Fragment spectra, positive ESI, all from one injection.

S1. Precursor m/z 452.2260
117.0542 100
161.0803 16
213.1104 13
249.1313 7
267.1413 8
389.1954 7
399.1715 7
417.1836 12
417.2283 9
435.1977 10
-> Low-mass fragments fit 161.0803 C7H13O4+, 117.0542 C5H9O3+. RT 7.5 min.

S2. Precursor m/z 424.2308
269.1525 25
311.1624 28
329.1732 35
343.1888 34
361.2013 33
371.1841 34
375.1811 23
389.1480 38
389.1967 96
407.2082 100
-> No annotation. RT 7.6 min.

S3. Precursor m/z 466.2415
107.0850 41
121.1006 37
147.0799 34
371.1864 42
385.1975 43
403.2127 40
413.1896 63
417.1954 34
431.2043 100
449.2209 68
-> Low-mass fragments fit 121.1006 C9H13+, 107.0850 C8H11+. RT 7.6 min.

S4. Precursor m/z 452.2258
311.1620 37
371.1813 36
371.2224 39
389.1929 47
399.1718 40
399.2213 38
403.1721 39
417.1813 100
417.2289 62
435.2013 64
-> Not annotated. RT 7.6 min.

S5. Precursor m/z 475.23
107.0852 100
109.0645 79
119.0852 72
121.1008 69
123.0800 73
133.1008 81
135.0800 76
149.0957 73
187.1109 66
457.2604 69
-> Low-mass fragments fit 149.0957 C10H13O+, 135.0800 C9H11O+, 133.1008 C10H13+, 123.0800 C8H11O+, 121.1008 C9H13+, 119.0852 C9H11+, 109.0645 C7H9O+, 107.0852 C8H11+. RT 7.6 min.

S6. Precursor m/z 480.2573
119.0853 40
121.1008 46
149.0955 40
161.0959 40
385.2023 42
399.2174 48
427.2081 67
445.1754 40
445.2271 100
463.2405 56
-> Low-mass fragments fit 149.0955 C10H13O+, 121.1008 C9H13+, 119.0853 C9H11+. RT 7.7 min.

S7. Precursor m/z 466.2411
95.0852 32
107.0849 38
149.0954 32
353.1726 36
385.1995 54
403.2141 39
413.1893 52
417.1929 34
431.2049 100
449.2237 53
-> Low-mass fragments fit 149.0954 C10H13O+, 107.0849 C8H11+, 95.0852 C7H11+. RT 7.7 min.

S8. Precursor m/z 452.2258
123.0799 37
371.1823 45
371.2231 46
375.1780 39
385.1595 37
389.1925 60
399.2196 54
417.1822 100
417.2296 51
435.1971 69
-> Low-mass fragments fit 123.0799 C8H11O+. RT 7.7 min.

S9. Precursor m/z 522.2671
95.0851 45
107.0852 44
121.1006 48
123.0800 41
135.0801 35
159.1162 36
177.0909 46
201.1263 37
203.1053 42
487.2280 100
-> Low-mass fragments fit 159.1162 C12H15+, 135.0801 C9H11O+, 123.0800 C8H11O+, 121.1006 C9H13+, 107.0852 C8H11+, 95.0851 C7H11+. RT 7.7 min.

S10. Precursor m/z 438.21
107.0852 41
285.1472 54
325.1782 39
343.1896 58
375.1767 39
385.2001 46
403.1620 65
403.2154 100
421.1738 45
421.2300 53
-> Low-mass fragments fit 107.0852 C8H11+. RT 7.7 min.

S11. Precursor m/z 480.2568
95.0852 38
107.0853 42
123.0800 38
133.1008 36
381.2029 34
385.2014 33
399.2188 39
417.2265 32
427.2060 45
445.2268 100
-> Low-mass fragments fit 133.1008 C10H13+, 123.0800 C8H11O+, 107.0853 C8H11+, 95.0852 C7H11+. RT 7.8 min.

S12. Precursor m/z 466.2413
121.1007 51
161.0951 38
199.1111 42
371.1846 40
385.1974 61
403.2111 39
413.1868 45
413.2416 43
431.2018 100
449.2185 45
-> Low-mass fragments fit 121.1007 C9H13+. RT 7.8 min.

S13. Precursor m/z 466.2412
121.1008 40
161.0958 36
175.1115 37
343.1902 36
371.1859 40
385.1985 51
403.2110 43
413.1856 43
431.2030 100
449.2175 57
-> Low-mass fragments fit 121.1008 C9H13+. RT 7.9 min.

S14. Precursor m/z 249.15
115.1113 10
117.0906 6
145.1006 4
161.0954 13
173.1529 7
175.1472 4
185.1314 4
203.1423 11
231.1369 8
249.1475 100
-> Low-mass fragments fit 173.1529 C10H21O2+, 117.0906 C6H13O2+, 115.1113 C7H15O+. RT 8.0 min.

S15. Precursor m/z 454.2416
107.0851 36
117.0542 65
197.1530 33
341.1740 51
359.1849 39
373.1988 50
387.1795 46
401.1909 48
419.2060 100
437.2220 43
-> Low-mass fragments fit 117.0542 C5H9O3+, 107.0851 C8H11+. RT 8.1 min.

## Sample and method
Source given for the study: environmental samples
MS platform: Q Exactive
Material: soil dissolved organic matter
Extract: solid phase extraction (PPL), methanol
Method: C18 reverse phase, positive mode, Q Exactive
Setting: Amazon rain-forest soil
Study: Soil DOM
Repository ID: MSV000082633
